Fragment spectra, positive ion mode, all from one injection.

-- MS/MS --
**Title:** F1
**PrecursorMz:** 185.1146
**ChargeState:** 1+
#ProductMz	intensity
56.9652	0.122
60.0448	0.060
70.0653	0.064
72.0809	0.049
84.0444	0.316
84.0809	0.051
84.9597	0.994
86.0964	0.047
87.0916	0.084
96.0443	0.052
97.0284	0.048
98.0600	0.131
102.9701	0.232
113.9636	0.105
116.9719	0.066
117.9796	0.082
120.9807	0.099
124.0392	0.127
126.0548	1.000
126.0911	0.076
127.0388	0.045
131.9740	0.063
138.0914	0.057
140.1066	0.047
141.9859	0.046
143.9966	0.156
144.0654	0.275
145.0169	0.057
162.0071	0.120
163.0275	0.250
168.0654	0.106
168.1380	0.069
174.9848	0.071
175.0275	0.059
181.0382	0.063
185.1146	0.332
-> Composition C8H18NaO3+; not identified further. This ion alone may not settle the call. Much of the strong signal is not assigned to this ion. Eluted at 55 s.

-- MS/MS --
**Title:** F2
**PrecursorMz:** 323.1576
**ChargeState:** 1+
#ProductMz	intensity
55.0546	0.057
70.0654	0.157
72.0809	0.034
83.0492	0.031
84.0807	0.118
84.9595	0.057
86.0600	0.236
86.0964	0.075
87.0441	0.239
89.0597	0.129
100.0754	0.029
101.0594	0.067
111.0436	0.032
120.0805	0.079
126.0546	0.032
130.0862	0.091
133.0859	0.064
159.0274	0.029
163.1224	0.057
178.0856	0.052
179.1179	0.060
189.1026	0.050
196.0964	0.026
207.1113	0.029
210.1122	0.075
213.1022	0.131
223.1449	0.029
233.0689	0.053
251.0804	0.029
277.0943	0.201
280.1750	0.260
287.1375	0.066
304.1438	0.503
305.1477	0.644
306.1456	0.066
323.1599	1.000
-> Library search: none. Formula: undetermined. Precursor loses H2O to 305.1477, 2 H2O to 287.1375. By mass alone: 163.1224 C10H15N2+, 130.0862 C6H12NO2+, 120.0805 C8H10N+, 101.0594 C5H9O2+, 89.0597 C4H9O2+, 87.0441 C4H7O2+, 86.0964 C5H12N+, 86.0600 C4H8NO+, 84.0807 C5H10N+, 72.0809 C4H10N+, 70.0654 C4H8N+, 55.0546 C4H7+. Eluted at 56 s.

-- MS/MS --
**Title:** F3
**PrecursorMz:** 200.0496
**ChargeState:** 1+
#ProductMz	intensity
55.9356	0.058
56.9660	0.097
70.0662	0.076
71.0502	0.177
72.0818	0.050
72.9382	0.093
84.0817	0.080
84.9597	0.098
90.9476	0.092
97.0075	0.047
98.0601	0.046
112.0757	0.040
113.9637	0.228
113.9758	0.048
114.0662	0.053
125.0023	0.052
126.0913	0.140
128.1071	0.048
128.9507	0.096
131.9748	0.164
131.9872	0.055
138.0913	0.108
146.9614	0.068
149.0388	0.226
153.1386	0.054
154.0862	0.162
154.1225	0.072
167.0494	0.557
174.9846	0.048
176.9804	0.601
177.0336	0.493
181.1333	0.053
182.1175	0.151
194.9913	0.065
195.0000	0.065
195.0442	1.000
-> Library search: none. Formula: undetermined. By mass alone: 114.0662 C4H8N3O+. Eluted at 57 s.

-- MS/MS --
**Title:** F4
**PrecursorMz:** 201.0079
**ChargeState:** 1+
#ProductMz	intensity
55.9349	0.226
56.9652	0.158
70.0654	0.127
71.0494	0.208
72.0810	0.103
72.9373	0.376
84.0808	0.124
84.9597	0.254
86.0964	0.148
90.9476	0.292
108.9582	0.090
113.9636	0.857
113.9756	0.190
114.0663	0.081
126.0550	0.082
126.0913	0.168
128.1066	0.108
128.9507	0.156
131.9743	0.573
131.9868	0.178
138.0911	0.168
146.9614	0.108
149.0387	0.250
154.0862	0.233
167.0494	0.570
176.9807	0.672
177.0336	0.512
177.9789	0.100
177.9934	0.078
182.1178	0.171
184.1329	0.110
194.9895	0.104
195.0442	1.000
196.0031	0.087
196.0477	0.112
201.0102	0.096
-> Reads as inorganic or metal-containing ion. This scan alone may not settle the call. Eluted at 58 s.

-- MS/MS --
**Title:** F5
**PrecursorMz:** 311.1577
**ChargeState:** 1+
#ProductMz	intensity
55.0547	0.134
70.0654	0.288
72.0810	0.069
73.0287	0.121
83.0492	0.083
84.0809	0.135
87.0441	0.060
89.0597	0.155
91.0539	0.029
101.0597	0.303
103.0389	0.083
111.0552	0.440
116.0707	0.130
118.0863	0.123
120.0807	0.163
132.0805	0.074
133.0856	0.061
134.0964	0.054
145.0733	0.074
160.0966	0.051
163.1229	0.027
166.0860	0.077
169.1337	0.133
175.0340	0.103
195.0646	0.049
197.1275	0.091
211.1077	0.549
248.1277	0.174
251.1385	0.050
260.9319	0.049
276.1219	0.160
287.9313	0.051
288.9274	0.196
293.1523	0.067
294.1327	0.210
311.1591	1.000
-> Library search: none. Formula candidates: C13H24N2NaO5+ (79% of fragment height). Precursor loses H2O + NH3 to 276.1219. By mass alone: 169.1337 C9H17N2O+, 160.0966 C7H14NO3+, 134.0964 C9H12N+, 132.0805 C9H10N+, 120.0807 C8H10N+, 118.0863 C5H12NO2+, 116.0707 C5H10NO2+, 111.0552 C5H7N2O+, 103.0389 C4H7O3+, 101.0597 C5H9O2+, 91.0539 C7H7+, 89.0597 C4H9O2+, 87.0441 C4H7O2+, 84.0809 C5H10N+, 83.0492 C5H7O+, 73.0287 C3H5O2+, 72.0810 C4H10N+, 70.0654 C4H8N+, 55.0547 C4H7+. Eluted at 61 s.

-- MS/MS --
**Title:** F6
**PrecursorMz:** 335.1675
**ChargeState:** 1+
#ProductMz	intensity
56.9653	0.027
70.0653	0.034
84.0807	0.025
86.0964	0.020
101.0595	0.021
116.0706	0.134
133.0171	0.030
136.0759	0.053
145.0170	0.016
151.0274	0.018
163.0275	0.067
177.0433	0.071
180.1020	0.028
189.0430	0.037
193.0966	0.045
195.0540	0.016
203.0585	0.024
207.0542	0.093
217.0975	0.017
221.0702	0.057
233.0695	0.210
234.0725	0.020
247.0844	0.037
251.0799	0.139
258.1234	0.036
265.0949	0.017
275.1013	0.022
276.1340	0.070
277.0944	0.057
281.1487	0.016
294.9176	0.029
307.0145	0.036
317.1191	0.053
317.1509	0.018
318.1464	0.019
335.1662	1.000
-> Probably not a sample metabolite as such: calcium adduct ion, CaC13H31N2O3S+. Eluted at 62 s.

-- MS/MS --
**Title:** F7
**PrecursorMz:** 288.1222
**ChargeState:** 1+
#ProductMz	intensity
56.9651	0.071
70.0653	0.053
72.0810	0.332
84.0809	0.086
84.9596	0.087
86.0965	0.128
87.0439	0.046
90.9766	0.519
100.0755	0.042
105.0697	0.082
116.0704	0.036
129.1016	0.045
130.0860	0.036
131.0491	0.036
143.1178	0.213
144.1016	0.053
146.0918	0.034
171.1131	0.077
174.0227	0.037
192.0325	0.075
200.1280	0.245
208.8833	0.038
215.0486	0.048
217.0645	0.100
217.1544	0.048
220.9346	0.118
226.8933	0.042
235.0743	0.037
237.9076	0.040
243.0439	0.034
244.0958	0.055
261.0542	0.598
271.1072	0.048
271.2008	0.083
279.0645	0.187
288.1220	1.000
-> Composition C16H18NO4+; not identified further. This scan alone may not settle the call. Eluted at 64 s.

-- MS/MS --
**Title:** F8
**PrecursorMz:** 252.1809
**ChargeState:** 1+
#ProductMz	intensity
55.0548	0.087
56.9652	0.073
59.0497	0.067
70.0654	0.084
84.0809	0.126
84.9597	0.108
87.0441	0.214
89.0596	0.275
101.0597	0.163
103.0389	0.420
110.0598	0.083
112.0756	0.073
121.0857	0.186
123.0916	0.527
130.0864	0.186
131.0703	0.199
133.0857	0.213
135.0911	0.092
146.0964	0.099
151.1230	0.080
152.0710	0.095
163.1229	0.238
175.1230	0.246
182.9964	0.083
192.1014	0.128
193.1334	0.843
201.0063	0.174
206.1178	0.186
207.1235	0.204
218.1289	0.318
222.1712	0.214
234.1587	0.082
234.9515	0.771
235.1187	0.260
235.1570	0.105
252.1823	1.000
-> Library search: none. Formula: undetermined. Precursor loses CH2O to 222.1712, C2H7N to 207.1235. By mass alone: 163.1229 C10H15N2+, 151.1230 C9H15N2+, 135.0911 C8H11N2+, 123.0916 C7H11N2+, 121.0857 C5H13O3+, 89.0596 C4H9O2+, 59.0497 C3H7O+. Eluted at 72 s.

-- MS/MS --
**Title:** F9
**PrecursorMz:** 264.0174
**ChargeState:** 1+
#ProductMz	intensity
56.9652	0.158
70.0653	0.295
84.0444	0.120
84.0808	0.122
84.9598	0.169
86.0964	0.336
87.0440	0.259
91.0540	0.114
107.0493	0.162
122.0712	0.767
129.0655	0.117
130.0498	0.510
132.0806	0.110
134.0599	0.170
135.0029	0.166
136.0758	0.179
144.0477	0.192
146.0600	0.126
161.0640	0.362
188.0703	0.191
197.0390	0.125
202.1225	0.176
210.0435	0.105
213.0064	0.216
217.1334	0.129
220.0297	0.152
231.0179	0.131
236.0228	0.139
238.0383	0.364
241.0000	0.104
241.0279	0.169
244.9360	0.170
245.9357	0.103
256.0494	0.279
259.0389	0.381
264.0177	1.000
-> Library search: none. Formula: undetermined. Precursor loses CO to 236.0228. By mass alone: 130.0498 C5H8NO3+, 107.0493 C7H7O+, 87.0440 C4H7O2+, 84.0444 C4H6NO+, 70.0653 C4H8N+. Eluted at 74 s.

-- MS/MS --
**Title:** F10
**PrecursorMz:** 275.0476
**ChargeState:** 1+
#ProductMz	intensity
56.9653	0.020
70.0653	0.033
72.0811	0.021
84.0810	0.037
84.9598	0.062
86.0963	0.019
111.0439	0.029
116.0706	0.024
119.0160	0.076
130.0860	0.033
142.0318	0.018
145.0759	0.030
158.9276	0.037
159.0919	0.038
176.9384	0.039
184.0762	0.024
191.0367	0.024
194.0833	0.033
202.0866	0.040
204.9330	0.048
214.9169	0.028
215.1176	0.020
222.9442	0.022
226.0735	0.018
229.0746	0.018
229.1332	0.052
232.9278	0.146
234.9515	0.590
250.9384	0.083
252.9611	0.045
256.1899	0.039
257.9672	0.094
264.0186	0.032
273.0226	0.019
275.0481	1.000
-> Best ion formula, uncertain: C13H11N2O3S+. Eluted at 76 s.

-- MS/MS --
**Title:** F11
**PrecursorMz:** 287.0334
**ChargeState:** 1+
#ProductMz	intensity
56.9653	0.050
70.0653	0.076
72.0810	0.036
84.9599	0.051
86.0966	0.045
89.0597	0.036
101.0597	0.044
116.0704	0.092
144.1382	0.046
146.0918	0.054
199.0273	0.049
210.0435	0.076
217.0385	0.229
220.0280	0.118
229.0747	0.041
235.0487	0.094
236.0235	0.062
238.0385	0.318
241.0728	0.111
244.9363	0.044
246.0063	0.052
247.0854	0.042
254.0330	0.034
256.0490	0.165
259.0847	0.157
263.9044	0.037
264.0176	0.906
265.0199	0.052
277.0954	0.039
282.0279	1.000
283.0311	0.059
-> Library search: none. Formula: undetermined. By mass alone: 70.0653 C4H8N+. Eluted at 77 s.

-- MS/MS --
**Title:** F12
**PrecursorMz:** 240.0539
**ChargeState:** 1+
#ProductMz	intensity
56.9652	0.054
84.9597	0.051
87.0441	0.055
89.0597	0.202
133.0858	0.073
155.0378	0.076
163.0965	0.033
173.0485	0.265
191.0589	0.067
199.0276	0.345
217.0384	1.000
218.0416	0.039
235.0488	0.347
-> Reads as metal adduct ion. Eluted at 77 s.

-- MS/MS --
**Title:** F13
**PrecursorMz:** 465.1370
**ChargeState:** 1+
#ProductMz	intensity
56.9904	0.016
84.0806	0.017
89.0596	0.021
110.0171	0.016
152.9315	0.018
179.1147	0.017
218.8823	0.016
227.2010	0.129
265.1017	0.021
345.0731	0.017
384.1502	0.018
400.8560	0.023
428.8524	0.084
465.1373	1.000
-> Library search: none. Formula: undetermined. By mass alone: 89.0596 C4H9O2+, 84.0806 C5H10N+. Eluted at 78 s.

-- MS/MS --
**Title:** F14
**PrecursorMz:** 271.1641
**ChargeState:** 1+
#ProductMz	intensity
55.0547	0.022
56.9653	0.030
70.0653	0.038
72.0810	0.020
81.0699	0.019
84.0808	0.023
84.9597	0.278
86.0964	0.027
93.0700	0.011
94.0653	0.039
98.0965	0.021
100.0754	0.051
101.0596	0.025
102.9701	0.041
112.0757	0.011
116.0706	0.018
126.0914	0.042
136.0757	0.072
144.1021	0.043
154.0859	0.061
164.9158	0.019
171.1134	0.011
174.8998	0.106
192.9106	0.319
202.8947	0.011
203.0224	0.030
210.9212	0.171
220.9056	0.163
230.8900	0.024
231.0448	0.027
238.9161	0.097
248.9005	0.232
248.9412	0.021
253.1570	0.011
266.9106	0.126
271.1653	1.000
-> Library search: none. Formula: undetermined. By mass alone: 144.1021 C7H14NO2+, 136.0757 C8H10NO+, 126.0914 C7H12NO+, 116.0706 C5H10NO2+, 101.0596 C5H9O2+, 98.0965 C6H12N+, 94.0653 C6H8N+, 86.0964 C5H12N+, 84.0808 C5H10N+, 81.0699 C6H9+, 72.0810 C4H10N+, 70.0653 C4H8N+, 55.0547 C4H7+. Eluted at 80 s.

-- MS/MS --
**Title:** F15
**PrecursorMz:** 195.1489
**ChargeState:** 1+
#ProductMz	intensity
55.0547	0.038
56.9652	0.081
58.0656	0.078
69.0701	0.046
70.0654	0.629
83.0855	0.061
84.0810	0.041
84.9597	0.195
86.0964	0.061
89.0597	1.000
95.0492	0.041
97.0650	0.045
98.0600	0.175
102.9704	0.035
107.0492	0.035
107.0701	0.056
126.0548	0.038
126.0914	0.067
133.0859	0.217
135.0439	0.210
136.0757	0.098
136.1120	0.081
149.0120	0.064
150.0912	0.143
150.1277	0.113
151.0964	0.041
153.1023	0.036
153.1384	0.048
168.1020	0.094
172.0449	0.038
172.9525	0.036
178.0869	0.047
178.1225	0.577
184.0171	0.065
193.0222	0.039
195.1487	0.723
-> Best ion formula, uncertain: C11H19N2O+. Eluted at 81 s.
Annotated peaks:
  58.0656 = C3H8N+ loss of C8H11NO
  69.0701 = C5H9+ loss of C6H10N2O
  70.0654 = C4H8N+ loss of C7H11NO
  83.0855 = C6H11+ loss of C5H8N2O
  84.0810 = C5H10N+ loss of C6H9NO
  86.0964 = C5H12N+ loss of C6H7NO
  95.0492 = C6H7O+ loss of C5H12N2
  97.0650 = C6H9O+ loss of C5H10N2
  98.0600 = C5H8NO+ loss of C6H11N
  126.0914 = C7H12NO+ loss of C4H7N
  136.0757 = C8H10NO+ loss of C3H9N
  136.1120 = C9H14N+ loss of C2H5NO
  150.0912 = C9H12NO+ loss of C2H7N
  150.1277 = C10H16N+ loss of CH3NO
  153.1384 = C9H17N2+ loss of C2H2O
  178.1225 = C11H16NO+ loss of NH3
  195.1487 = C11H19N2O+ precursor

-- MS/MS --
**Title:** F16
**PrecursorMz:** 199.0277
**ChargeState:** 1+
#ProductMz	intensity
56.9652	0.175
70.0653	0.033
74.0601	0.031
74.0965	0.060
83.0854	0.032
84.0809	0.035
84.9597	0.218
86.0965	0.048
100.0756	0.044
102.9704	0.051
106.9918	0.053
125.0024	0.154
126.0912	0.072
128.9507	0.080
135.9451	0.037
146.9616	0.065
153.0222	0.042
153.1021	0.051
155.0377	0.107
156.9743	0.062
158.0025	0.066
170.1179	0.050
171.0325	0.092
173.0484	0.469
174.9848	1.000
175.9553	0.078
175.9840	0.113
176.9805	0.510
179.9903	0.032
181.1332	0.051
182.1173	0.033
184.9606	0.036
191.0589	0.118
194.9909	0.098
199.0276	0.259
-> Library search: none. Formula: undetermined. Precursor loses CO2 to 155.0377. Eluted at 82 s.

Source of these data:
Sample origin: Homo sapiens
Acquired on: Q Exactive
Study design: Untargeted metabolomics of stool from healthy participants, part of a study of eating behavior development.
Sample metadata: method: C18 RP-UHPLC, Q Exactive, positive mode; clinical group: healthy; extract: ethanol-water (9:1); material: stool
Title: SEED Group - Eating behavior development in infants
